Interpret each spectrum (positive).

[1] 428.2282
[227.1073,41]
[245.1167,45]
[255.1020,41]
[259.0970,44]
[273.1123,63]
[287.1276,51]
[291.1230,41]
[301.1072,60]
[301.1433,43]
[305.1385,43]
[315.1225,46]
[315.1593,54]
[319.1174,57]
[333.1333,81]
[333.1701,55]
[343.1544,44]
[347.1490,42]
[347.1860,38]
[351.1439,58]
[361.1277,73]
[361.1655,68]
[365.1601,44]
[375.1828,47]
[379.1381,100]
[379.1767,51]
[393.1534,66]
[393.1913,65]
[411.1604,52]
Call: C21H34NO8+; most likely C21H30O8 as [M+NH4]+. No structure assigned. Retention 7.1 min.

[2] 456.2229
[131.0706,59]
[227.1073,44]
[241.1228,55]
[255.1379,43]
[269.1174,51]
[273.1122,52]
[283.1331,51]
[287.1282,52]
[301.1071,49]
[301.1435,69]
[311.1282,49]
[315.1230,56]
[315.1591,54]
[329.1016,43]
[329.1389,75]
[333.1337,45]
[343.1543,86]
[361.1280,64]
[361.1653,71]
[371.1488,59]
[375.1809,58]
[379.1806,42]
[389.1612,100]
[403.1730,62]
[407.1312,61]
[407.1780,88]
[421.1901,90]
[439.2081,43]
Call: C22H34NO9+; most likely C22H30O9 as [M+NH4]+. No structure assigned. Retention 7.2 min.

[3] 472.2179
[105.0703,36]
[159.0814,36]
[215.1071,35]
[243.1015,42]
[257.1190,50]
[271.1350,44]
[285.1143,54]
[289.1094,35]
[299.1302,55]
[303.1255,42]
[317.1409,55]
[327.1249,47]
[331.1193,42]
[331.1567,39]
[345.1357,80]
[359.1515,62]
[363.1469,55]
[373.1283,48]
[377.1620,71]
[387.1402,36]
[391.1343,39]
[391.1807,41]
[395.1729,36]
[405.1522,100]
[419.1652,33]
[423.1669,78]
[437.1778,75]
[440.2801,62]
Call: C22H34NO10+; most likely C22H30O10 as [M+NH4]+. No structure assigned. Retention 7.2 min.

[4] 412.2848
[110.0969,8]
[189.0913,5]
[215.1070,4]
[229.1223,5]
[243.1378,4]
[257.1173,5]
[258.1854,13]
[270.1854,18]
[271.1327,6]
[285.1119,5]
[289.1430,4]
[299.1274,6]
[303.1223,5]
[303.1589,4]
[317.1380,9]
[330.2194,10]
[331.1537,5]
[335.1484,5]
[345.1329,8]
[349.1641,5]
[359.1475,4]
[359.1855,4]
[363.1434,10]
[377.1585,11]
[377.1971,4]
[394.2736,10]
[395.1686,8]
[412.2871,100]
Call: Best ion formula, uncertain: C26H38NO3+. Retention 7.2 min.

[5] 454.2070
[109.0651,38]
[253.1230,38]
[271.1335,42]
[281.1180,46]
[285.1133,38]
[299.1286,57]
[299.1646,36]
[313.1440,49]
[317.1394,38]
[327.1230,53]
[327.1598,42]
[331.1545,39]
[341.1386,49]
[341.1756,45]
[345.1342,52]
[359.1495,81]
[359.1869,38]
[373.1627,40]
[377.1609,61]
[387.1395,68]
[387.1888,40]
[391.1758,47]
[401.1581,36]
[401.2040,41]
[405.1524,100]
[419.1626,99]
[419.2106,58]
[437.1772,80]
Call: C22H32NO9+; most likely C22H28O9 as [M+NH4]+. No structure assigned. Estimated probability 0.98. Retention 7.2 min.
Fragment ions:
109.0651 C7H9O+
271.1335 C17H19O3+
299.1646 C19H23O3+
313.1440 C19H21O4+
317.1394 C18H21O5+
327.1230 C19H19O5+
327.1598 C20H23O4+
331.1545 C19H23O5+
341.1386 C20H21O5+
341.1756 C21H25O4+
345.1342 C19H21O6+
359.1495 C20H23O6+ (loss of C2H9NO3)
359.1869 C21H27O5+ (loss of CH5NO4)
377.1609 C20H25O7+ (loss of C2H7NO2)
391.1758 C21H27O7+ (loss of CH5NO2)

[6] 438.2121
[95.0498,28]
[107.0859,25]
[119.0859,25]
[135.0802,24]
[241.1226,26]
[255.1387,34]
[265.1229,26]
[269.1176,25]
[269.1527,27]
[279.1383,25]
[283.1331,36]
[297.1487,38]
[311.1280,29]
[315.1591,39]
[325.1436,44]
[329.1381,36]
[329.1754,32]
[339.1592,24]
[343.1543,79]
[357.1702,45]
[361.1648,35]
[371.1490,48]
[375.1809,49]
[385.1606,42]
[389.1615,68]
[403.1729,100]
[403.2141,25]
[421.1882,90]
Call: The ion is C22H32NO8+. Class: Prenol lipids. Estimated probability 1.00. Retention 7.2 min.
Fragment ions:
95.0498 C6H7O+
107.0859 C8H11+
119.0859 C9H11+
135.0802 C9H11O+
241.1226 C16H17O2+
255.1387 C17H19O2+
279.1383 C19H19O2+
297.1487 C19H21O3+
311.1280 C19H19O4+
325.1436 C20H21O4+
329.1754 C20H25O4+
339.1592 C21H23O4+ (loss of CH9NO4)
343.1543 C20H23O5+ (loss of C2H9NO3)
357.1702 C21H25O5+ (loss of CH7NO3)
361.1648 C20H25O6+ (loss of C2H7NO2)
371.1490 C21H23O6+ (loss of CH9NO2)
375.1809 C21H27O6+ (loss of CH5NO2)
389.1615 C21H25O7+ (loss of CH7NO)
421.1882 C22H29O8+ (loss of NH3)

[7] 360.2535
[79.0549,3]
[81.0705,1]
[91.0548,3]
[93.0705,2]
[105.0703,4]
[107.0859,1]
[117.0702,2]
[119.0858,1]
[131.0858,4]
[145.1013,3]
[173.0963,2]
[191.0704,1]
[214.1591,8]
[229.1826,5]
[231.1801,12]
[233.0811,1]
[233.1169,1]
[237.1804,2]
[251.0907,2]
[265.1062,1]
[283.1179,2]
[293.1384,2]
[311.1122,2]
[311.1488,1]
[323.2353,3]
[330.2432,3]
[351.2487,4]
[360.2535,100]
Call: C22H34NO3+; most likely C22H33NO3 as [M+H]+. No structure assigned. Estimated probability 0.85. Retention 7.3 min.
Fragment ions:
79.0549 C6H7+
81.0705 C6H9+
91.0548 C7H7+
93.0705 C7H9+
105.0703 C8H9+
107.0859 C8H11+
117.0702 C9H9+
119.0858 C9H11+
131.0858 C10H11+
145.1013 C11H13+
173.0963 C12H13O+
191.0704 C11H11O3+
214.1591 C15H20N+
229.1826 C16H23N+•
330.2432 C21H32NO2+ (loss of CH2O)
360.2535 C22H34NO3+ precursor

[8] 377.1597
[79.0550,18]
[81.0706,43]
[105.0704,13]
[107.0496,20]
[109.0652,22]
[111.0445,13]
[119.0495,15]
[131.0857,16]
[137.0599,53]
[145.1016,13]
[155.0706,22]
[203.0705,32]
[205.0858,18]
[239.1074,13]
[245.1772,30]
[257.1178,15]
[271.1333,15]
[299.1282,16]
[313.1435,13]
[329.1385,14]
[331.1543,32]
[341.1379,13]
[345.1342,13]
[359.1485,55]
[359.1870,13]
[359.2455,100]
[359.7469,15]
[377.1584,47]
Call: The ion is C20H25O7+. Possibly formed in the source. Estimated probability 1.00. Retention 7.3 min.
Fragment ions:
79.0550 C6H7+
81.0706 C6H9+
105.0704 C8H9+
107.0496 C7H7O+
109.0652 C7H9O+
111.0445 C6H7O2+
119.0495 C8H7O+
131.0857 C10H11+
137.0599 C8H9O2+
145.1016 C11H13+
155.0706 C8H11O3+
203.0705 C12H11O3+
205.0858 C12H13O3+
239.1074 C16H15O2+
257.1178 C16H17O3+
271.1333 C17H19O3+
299.1282 C18H19O4+ (loss of C2H6O3)
313.1435 C19H21O4+ (loss of CH2O2 + H2O)
329.1385 C19H21O5+ (loss of CH4O2)
331.1543 C19H23O5+ (loss of CH2O2)
345.1342 C19H21O6+ (loss of CH4O)
377.1584 C20H25O7+ precursor

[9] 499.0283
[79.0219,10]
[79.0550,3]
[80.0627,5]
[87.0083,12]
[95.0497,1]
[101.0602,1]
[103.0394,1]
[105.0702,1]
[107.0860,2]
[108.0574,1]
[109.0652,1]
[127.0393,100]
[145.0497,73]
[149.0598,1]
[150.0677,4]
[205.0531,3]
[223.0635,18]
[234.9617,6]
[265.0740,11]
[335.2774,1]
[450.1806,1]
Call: Fragments with one fitting formula: 127.0393 C6H7O3+, 87.0083 C3H3O3+. Retention 7.3 min.

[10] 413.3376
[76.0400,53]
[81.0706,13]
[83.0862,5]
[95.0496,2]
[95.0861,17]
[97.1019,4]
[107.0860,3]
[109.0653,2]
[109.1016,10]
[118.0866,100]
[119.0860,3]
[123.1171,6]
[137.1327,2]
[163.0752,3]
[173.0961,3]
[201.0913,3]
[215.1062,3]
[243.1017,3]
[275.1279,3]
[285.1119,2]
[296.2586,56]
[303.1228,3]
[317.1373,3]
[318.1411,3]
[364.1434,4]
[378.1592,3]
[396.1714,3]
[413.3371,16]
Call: C23H45N2O4+; most likely C23H44N2O4 as [M+H]+. No structure assigned. Class: Carboxylic acids and derivatives. Estimated probability 0.87. Retention 7.3 min.
Fragment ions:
76.0400 C2H6NO2+
81.0706 C6H9+
83.0862 C6H11+
95.0861 C7H11+
109.1016 C8H13+
118.0866 C5H12NO2+
123.1171 C9H15+
296.2586 C18H34NO2+
413.3371 C23H45N2O4+ precursor

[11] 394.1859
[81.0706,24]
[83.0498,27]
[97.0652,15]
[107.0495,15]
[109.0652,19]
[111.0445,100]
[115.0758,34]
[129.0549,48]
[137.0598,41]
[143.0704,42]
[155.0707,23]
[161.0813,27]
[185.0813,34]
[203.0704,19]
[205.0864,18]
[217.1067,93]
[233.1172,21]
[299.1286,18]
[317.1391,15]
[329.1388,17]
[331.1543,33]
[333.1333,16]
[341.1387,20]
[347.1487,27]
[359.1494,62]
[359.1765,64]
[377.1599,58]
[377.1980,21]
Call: Tentatively Ailanthone, C=C1C(O)C2(O)OCC34C(CC5C(C)=CC(=O)C(O)C5(C)C23)OC(=O)CC14 or a related isomer (C20H24O7, [M+NH4]+). Estimated probability 0.56. Retention 7.3 min.
Fragment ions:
81.0706 C6H9+
83.0498 C5H7O+
97.0652 C6H9O+
107.0495 C7H7O+
109.0652 C7H9O+
111.0445 C6H7O2+
115.0758 C6H11O2+
129.0549 C6H9O3+
137.0598 C8H9O2+
143.0704 C7H11O3+
155.0707 C8H11O3+
161.0813 C7H13O4+
185.0813 C9H13O4+
203.0704 C12H11O3+
205.0864 C12H13O3+
233.1172 C14H17O3+
299.1286 C18H19O4+ (loss of C2H9NO3)
317.1391 C18H21O5+ (loss of C2H7NO2)
329.1388 C19H21O5+ (loss of CH7NO2)
331.1543 C19H23O5+ (loss of CH5NO2)
341.1387 C20H21O5+ (loss of 2 H2O + NH3)
359.1494 C20H23O6+ (loss of H2O + NH3)
377.1599 C20H25O7+ (loss of NH3)
Possible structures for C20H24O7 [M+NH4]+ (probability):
0.13 Ailanthone, C=C1C(O)C2(O)OCC34C(CC5C(C)=CC(=O)C(O)C5(C)C23)OC(=O)CC14
0.87 not listed

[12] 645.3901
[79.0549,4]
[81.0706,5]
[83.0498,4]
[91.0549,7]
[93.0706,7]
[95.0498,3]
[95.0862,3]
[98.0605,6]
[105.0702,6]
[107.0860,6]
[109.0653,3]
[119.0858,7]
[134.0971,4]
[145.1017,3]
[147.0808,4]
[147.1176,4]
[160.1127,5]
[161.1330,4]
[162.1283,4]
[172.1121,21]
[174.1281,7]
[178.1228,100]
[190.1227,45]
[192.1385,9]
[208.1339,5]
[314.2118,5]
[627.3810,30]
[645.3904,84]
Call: Precursor loses H2O to 627.3810. Tentative formulas, best first: C39H53N2O6+ 0.82. If right, neutral C39H52N2O6, [M+H]+. Assuming C39H53N2O6+: peaks explained: 627.3810 C39H51N2O5+, 314.2118 C20H28NO2+, 208.1339 C12H18NO2+, 192.1385 C12H18NO+, 190.1227 C12H16NO+, 178.1228 C11H16NO+, 174.1281 C12H16N+, 172.1121 C12H14N+, 160.1127 C11H14N+, 134.0971 C9H12N+, 119.0858 C9H11+, 107.0860 C8H11+, 105.0702 C8H9+, 98.0605 C5H8NO+, 93.0706 C7H9+, 91.0549 C7H7+, 81.0706 C6H9+. Retention 7.3 min.

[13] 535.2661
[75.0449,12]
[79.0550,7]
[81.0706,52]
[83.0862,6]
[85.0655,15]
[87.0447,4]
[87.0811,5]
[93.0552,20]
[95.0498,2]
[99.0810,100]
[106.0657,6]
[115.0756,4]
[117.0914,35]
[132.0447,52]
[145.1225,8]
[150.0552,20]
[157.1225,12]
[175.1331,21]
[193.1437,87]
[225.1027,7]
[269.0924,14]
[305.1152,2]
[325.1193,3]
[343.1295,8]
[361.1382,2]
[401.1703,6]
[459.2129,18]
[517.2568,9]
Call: C27H39N2O9+; most likely C27H38N2O9 as [M+H]+. No structure assigned. Estimated probability 0.76. Retention 7.3 min.
Fragment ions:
75.0449 C3H7O2+
79.0550 C6H7+
81.0706 C6H9+
83.0862 C6H11+
85.0655 C5H9O+
87.0811 C5H11O+
93.0552 C3H9O3+
99.0810 C6H11O+
106.0657 C7H8N+
115.0756 C6H11O2+
117.0914 C6H13O2+
132.0447 C8H6NO+
145.1225 C8H17O2+
150.0552 C8H8NO2+
157.1225 C9H17O2+
175.1331 C9H19O3+
193.1437 C9H21O4+
225.1027 C14H13N2O+
269.0924 C15H13N2O3+
343.1295 C18H19N2O5+
459.2129 C24H31N2O7+ (loss of C3H8O2)
517.2568 C27H37N2O8+ (loss of H2O)

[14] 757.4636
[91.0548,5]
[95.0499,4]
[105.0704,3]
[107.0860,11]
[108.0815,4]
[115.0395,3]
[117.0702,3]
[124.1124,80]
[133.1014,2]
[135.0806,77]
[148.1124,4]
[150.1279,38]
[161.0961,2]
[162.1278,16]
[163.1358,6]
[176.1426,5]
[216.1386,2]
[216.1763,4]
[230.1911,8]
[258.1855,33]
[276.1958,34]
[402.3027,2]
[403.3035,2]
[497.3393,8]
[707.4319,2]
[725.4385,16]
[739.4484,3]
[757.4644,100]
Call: Precursor loses CH4O to 725.4385. Fragments with one fitting formula: 162.1278 C11H16N+, 150.1279 C10H16N+, 148.1124 C10H14N+, 135.0806 C9H11O+, 124.1124 C8H14N+, 107.0860 C8H11+, 95.0499 C6H7O+, 91.0548 C7H7+. Tentative formulas, best first: C42H65N2O10+ 0.17. Retention 7.4 min.

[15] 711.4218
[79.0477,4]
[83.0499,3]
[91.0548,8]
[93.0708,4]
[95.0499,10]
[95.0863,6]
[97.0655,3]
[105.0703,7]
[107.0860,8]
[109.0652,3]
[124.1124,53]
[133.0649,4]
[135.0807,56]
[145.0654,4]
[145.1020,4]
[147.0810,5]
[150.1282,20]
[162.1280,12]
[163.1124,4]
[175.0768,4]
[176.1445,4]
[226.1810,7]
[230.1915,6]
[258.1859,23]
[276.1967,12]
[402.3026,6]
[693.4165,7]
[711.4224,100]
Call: Fragments with one fitting formula: 163.1124 C11H15O+, 162.1280 C11H16N+, 150.1282 C10H16N+, 145.1020 C11H13+, 135.0807 C9H11O+, 133.0649 C9H9O+, 124.1124 C8H14N+, 109.0652 C7H9O+, 107.0860 C8H11+, 105.0703 C8H9+, 97.0655 C6H9O+, 95.0863 C7H11+, 95.0499 C6H7O+, 91.0548 C7H7+, 83.0499 C5H7O+. Tentative formulas, best first: C40H59N2O9+ 0.33. Retention 7.4 min.

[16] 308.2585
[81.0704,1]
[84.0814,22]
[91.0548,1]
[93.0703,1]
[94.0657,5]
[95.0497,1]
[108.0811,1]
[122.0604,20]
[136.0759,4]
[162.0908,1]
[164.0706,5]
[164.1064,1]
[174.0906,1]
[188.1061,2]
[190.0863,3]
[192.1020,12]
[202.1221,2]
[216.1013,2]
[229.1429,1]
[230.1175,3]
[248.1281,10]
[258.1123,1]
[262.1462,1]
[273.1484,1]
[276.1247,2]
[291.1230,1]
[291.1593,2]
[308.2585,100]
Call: Best ion formula, uncertain: C19H34NO2+. Estimated probability 0.72. Retention 7.4 min.
Fragment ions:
81.0704 C6H9+
84.0814 C5H10N+
91.0548 C7H7+
93.0703 C7H9+
94.0657 C6H8N+
95.0497 C6H7O+
108.0811 C7H10N+
122.0604 C7H8NO+
136.0759 C8H10NO+
308.2585 C19H34NO2+ precursor

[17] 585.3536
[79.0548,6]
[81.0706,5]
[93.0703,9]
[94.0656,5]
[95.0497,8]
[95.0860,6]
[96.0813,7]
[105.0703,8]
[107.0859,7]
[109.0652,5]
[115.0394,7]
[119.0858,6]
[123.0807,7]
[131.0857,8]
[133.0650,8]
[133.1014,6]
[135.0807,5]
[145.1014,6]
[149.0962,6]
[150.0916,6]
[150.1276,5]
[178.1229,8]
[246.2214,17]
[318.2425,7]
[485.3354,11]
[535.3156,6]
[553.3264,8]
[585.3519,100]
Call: Fragments with one fitting formula: 150.0916 C9H12NO+, 149.0962 C10H13O+, 145.1014 C11H13+, 135.0807 C9H11O+, 133.1014 C10H13+, 131.0857 C10H11+, 123.0807 C8H11O+, 119.0858 C9H11+, 115.0394 C5H7O3+, 109.0652 C7H9O+, 107.0859 C8H11+, 105.0703 C8H9+, 96.0813 C6H10N+, 95.0860 C7H11+, 95.0497 C6H7O+, 94.0656 C6H8N+, 93.0703 C7H9+, 81.0706 C6H9+, 79.0548 C6H7+. Retention 7.4 min.

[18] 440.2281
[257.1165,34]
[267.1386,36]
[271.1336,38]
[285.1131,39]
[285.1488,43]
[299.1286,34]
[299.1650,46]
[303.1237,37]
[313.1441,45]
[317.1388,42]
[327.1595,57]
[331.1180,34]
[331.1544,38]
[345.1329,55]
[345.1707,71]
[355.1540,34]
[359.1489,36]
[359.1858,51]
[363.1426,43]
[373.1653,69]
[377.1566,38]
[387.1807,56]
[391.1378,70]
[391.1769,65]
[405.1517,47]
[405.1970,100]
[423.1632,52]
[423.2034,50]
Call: C22H34NO8+; most likely C22H30O8 as [M+NH4]+. No structure assigned. Retention 7.4 min.

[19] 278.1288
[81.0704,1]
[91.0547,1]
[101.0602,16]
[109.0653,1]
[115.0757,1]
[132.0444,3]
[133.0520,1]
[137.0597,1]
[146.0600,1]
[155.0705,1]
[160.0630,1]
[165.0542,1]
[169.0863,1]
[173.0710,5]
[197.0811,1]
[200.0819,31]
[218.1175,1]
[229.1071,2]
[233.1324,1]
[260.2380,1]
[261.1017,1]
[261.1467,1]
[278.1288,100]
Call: Tentatively Coelenteramine, Nc1ncc(-c2ccc(O)cc2)nc1Cc1ccccc1 (C17H15N3O, [M+H]+). Estimated probability 0.68. Retention 7.4 min.
Fragment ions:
132.0444 C8H6NO+
146.0600 C9H8NO+
173.0710 C10H9N2O+
200.0819 C11H10N3O+ (loss of C6H6)
278.1288 C17H16N3O+ precursor
Possible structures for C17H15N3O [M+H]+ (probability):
0.68 Coelenteramine, Nc1ncc(-c2ccc(O)cc2)nc1Cc1ccccc1
0.32 not listed

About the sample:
Source given for the study: environmental samples
Mass spectrometer: Q Exactive
Study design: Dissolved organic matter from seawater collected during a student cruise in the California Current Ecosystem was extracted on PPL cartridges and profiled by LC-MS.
Material: seawater dissolved organic matter
Setting: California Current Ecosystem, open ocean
Extract: solid-phase extraction, PPL cartridge
Project: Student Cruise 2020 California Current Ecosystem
Keywords: DOM, Ocean, CCE
Accession: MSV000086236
